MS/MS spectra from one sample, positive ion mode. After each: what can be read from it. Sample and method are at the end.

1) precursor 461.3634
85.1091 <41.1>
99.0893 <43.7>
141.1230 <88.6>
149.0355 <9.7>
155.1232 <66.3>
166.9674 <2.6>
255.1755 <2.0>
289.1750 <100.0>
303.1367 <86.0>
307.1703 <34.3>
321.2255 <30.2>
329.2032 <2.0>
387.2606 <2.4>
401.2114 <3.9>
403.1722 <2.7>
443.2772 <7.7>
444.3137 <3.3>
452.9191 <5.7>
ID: The ion is C29H49O4+. A better scan would help confirm this. Some main peaks are unassigned, so the spectrum may be mixed. RT 1249 s.

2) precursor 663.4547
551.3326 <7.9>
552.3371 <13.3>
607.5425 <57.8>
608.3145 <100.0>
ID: The ion is C42H64O4P+. A better scan would help confirm this. Some main peaks are unassigned, so the spectrum may be mixed. RT 1255 s.

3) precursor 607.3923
383.1420 <2.7>
439.2049 <24.6> <C26H32O4P+>
495.2676 <100.0> <C30H40O4P+>
551.3302 <26.0> <C34H48O4P+ (C4H8 lost)>
ID: C38H56O4P+; most likely C38H55O4P as [M+H]+. No structure assigned. Class: Organic phosphoric acids and derivatives. RT 1257 s.
Candidates for C38H55O4P [M+H]+, with the chance of each: CC(C)(C)c1ccc(OP(=O)(Oc2ccc(C(C)(C)C)cc2C(C)(C)C)Oc2ccc(C(C)(C)C)cc2C(C)(C)C)cc1 (in silico) (16%); (2-tert-butylphenyl) bis(2,4-ditert-butylphenyl) phosphate, CC(C)(C)c1ccc(OP(=O)(Oc2ccccc2C(C)(C)C)Oc2ccc(C(C)(C)C)cc2C(C)(C)C)c(C(C)(C)C)c1 (4%); none of these (80%)

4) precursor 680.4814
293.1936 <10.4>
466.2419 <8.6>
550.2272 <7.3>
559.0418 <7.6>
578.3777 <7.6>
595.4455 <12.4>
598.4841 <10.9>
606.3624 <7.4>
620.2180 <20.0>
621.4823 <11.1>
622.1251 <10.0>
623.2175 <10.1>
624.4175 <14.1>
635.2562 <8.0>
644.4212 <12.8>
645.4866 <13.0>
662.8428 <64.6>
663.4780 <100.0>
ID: Ion formula probably C42H67NO4P+. Another ion of the same compound would help confirm this. RT 1258 s.

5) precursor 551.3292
383.1426 <11.4> <C22H24O4P+>
439.2054 <52.0> <C26H32O4P+>
495.2680 <100.0> <C30H40O4P+ (C4H8 lost)>
551.3303 <5.4> <C34H48O4P+ (precursor)>
ID: C34H48O4P+; most likely C34H47O4P as [M+H]+. No structure assigned. RT 1263 s.
Candidates for C34H47O4P [M+H]+, with the chance of each: bis(2,4-ditert-butylphenyl) phenyl phosphate, CC(C)(C)c1ccc(OP(=O)(Oc2ccccc2)Oc2ccc(C(C)(C)C)cc2C(C)(C)C)c(C(C)(C)C)c1 (28%); CC(C)(C)c1ccc(OP(=O)(Oc2ccc(C(C)(C)C)cc2)Oc2ccc(C(C)(C)C)cc2C(C)(C)C)cc1 (in silico) (3%); none of these (69%)

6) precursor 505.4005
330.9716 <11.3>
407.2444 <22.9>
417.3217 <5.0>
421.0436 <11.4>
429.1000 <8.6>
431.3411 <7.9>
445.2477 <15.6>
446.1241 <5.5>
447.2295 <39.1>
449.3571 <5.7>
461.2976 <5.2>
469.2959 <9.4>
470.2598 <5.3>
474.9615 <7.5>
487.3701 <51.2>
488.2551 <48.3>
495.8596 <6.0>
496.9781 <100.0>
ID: Ion formula probably C30H53N2O4+. A better scan would help confirm this. RT 1271 s.

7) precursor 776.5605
385.2911 <30.2> <C29H37+>
392.3225 <100.0>
392.9992 <2.8>
758.6265 <17.2>
ID: Likely the lipid PE 40:5 (C45H80NO8P, [M+H-H2O]+). A better scan would help confirm this. RT 1279 s.

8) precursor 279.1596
149.0239 <100.0> <C8H5O3+>
261.2241 <2.0>
279.1573 <5.9> <C16H23O4+ (precursor)>
ID: C16H23O4+; most likely C16H22O4 as [M+H]+. No structure assigned. Class: Benzene and substituted derivatives. RT 1279 s.
Candidates for C16H22O4 [M+H]+, with the chance of each: Dibutyl phthalate, CCCCOC(=O)c1ccccc1C(=O)OCCCC (27%); Diisobutyl phthalate, CC(C)COC(=O)c1ccccc1C(=O)OCC(C)C (7%); Octyl hydrogen phthalate, CCCCCCCCOC(=O)c1ccccc1C(=O)O (7%); none of these (59%)

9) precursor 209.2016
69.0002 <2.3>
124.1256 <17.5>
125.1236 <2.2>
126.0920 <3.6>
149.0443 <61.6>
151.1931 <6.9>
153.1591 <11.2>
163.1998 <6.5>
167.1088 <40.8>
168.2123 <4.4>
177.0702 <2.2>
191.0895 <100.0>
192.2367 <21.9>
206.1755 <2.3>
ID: The ion is C13H25N2+. A better scan would help confirm this. RT 1283 s.

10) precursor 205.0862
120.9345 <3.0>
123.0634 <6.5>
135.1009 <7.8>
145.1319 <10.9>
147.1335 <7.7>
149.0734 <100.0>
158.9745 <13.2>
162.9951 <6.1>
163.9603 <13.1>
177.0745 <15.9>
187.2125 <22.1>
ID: The ion is C12H13O3+. A better scan would help confirm this. Some main peaks are unassigned, so the spectrum may be mixed. RT 1284 s.

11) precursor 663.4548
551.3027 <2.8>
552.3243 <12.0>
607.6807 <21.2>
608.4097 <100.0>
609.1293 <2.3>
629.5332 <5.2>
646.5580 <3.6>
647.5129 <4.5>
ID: The ion is C42H64O4P+. A better scan would help confirm this. RT 1285 s.

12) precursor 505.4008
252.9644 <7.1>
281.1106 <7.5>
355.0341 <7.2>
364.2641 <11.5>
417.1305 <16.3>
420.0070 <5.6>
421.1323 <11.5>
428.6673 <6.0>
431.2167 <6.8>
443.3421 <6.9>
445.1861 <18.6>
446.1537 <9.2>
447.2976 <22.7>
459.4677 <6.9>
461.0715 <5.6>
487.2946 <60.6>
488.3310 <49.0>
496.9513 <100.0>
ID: Ion formula probably C30H53N2O4+. A better scan would help confirm this. Some main peaks are unassigned, so the spectrum may be mixed. RT 1291 s.

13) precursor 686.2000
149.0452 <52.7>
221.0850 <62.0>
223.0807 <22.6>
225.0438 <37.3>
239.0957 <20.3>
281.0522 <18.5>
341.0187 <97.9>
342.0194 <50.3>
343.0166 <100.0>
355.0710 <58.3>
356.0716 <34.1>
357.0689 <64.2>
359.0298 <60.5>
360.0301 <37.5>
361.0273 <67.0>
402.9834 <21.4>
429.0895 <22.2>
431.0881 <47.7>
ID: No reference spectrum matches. Formula: undetermined. By mass alone: 149.0452 C5H9O5+. RT 1295 s.

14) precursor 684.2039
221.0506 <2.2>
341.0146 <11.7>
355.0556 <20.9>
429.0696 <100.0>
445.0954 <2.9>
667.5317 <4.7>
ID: Likely siloxane background ion. A better scan would help confirm this. RT 1302 s.

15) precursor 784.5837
146.9823 <100.0> <C2H5NaO4P+>
239.2377 <2.0>
441.2392 <6.4> <C21H39NaO6P+>
469.2705 <2.1>
579.5368 <57.7> <C37H71O4+>
601.5182 <68.7> <C37H70NaO4+>
725.5117 <27.1> <C39H75NaO8P+ (C3H9N lost)>
784.5861 <10.7> <C42H84NNaO8P+ (precursor)>
ID: Ion formula probably C42H84NNaO8P+. Class: Glycerophospholipids. RT 1307 s.

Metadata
Mass spectrometer: LTQ Velos ETD
Study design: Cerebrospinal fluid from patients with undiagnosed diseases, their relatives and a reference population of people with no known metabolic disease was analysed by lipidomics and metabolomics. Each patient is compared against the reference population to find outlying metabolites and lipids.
Method: LC-MS/MS lipidomics, positive mode
Run type: pooled QC
Title: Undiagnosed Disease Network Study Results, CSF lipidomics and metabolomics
